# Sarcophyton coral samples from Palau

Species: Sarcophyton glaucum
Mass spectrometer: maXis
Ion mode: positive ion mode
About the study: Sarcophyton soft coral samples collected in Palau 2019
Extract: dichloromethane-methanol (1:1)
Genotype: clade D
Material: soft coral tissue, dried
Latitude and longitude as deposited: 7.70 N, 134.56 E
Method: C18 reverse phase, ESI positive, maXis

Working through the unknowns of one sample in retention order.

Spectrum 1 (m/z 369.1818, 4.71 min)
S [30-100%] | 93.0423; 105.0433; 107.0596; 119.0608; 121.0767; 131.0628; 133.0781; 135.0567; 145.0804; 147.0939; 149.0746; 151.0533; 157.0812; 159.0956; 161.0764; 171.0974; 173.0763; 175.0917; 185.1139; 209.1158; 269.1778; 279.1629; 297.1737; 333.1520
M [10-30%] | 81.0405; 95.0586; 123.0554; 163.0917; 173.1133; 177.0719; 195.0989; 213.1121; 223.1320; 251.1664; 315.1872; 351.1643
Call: Best ion formula, uncertain: C21H25N2O4+.

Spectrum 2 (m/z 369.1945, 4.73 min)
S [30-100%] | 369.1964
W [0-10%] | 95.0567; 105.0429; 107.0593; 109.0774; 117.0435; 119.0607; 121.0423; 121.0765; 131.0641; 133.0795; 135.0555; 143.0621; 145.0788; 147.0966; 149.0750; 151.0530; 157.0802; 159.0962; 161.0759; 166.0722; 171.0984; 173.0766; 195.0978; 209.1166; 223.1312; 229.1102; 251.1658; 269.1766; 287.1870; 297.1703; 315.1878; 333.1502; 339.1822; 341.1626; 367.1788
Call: Mass differences fit C2H4 to 341.1626, CH2O to 339.1822. Fragments with one fitting formula: 166.0722 C6H8N5O+, 119.0607 C7H7N2+. Formula: undetermined. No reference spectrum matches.

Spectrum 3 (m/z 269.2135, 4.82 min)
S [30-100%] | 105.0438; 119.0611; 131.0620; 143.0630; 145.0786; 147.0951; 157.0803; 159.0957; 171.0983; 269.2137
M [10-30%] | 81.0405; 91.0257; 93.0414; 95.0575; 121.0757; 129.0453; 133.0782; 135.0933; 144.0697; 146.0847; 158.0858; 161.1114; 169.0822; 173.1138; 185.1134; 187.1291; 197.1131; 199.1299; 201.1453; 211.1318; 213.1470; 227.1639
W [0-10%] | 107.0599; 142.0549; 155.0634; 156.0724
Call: Formula: undetermined. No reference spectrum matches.

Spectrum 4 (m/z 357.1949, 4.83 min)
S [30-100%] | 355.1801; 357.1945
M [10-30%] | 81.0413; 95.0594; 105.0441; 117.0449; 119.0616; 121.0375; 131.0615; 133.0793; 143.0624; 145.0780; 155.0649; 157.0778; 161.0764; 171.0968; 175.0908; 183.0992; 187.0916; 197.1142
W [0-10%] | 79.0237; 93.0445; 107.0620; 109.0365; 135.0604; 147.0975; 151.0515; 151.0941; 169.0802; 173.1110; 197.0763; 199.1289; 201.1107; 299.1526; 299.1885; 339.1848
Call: Mass differences fit H2O to 339.1848. Fragments with one fitting formula: 117.0449 C7H5N2+, 105.0441 C6H5N2+, 93.0445 C5H5N2+. Formula: undetermined. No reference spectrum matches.

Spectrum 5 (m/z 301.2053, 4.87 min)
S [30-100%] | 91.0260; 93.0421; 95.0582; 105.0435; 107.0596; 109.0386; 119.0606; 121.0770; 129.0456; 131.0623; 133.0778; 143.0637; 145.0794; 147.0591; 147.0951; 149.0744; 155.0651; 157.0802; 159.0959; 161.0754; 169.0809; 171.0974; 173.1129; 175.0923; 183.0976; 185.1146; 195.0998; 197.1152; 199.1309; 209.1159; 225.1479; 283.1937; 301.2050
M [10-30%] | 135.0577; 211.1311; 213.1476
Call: Mass differences fit H2O to 283.1937. Formula: undetermined. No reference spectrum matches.

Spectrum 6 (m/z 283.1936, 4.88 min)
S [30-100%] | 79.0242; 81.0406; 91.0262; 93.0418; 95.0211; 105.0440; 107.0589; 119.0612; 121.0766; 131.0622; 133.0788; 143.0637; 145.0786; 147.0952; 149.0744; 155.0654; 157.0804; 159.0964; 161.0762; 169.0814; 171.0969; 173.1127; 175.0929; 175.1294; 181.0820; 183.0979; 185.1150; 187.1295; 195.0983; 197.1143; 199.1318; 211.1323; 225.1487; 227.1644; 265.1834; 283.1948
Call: Mass differences fit H2O to 265.1834. Formula: undetermined. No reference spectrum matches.

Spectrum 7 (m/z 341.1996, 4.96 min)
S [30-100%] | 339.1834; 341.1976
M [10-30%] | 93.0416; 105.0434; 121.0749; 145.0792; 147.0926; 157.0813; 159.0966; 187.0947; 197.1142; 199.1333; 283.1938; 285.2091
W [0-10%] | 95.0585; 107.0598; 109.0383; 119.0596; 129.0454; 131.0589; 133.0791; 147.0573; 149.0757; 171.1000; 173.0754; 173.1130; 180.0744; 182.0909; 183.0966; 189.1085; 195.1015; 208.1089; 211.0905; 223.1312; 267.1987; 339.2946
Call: Mass differences fit C2H2O3 to 267.1987. Fragments with one fitting formula: 107.0598 C6H7N2+. Formula: undetermined. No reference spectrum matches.

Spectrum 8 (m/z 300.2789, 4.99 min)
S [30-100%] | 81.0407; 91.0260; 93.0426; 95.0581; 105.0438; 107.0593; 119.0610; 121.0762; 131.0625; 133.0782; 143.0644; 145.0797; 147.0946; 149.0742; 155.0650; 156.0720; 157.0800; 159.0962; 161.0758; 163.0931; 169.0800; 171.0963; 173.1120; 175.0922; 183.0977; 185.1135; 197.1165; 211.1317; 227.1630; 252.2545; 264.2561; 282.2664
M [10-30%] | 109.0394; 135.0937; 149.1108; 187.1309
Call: Mass differences fit 2 H2O to 264.2561. Formula: undetermined. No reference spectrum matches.

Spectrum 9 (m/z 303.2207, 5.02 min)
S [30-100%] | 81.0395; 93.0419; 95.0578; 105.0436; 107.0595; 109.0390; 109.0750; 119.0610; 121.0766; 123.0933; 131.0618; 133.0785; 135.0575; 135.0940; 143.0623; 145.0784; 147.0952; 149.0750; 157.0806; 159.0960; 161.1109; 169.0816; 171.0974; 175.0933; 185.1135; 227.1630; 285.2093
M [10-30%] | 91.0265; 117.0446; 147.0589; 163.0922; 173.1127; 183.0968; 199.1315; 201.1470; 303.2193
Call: Mass differences fit H2O to 285.2093. Formula: undetermined. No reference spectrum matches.

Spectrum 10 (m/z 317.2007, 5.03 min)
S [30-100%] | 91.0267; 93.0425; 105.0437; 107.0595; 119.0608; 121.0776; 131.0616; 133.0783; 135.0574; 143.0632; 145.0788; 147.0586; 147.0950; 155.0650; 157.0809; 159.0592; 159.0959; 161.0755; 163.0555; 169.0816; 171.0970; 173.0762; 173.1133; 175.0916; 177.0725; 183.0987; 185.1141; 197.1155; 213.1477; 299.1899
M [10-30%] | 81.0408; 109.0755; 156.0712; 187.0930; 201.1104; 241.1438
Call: Mass differences fit H2O to 299.1899. Fragments with one fitting formula: 119.0608 C7H7N2+, 109.0755 C6H9N2+. Formula: undetermined. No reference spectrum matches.

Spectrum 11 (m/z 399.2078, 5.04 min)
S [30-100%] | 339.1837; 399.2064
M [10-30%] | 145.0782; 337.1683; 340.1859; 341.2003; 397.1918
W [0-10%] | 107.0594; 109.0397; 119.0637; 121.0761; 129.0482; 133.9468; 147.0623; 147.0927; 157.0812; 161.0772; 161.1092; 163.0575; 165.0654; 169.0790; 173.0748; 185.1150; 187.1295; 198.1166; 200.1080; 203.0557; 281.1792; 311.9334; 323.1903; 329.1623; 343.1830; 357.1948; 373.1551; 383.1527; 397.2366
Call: Fragments with one fitting formula: 109.0397 C5H5N2O+. Formula: undetermined. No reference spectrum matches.

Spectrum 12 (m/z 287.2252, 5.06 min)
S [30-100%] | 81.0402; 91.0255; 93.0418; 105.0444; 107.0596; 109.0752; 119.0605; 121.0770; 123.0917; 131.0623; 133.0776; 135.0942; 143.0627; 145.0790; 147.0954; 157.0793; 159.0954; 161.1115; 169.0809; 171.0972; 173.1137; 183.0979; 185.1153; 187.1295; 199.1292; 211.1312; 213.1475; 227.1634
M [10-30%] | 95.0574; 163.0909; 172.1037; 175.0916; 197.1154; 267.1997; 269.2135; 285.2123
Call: Mass differences fit H2O to 269.2135. Formula: undetermined. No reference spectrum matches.

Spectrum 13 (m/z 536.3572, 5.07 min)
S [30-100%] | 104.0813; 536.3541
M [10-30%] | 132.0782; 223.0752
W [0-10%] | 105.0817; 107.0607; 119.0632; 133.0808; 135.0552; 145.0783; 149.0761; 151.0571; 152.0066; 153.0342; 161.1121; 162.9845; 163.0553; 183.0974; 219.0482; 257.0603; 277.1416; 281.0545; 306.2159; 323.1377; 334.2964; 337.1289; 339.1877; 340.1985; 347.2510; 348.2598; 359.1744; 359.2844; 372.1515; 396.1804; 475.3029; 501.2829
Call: Fragments with one fitting formula: 107.0607 C6H7N2+, 104.0813 C3H10N3O+. Formula: undetermined. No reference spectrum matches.

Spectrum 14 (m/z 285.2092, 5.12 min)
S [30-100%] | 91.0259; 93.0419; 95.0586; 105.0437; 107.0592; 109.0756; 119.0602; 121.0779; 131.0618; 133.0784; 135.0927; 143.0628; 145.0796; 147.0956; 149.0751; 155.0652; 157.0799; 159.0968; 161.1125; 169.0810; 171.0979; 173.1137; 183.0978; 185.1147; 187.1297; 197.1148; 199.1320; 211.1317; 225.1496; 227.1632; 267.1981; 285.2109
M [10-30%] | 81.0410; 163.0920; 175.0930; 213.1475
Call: Mass differences fit H2O to 267.1981. Fragments with one fitting formula: 109.0756 C6H9N2+. Formula: undetermined. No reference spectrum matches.

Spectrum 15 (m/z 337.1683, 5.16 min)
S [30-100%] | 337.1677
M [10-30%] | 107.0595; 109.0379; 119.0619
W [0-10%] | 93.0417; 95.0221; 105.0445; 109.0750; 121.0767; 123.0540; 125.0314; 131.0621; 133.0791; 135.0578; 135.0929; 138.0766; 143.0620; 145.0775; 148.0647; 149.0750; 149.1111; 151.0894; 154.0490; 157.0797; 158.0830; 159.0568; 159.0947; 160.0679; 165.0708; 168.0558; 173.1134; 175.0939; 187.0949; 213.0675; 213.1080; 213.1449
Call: Fragments with one fitting formula: 105.0445 C6H5N2+. Formula: undetermined. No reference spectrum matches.
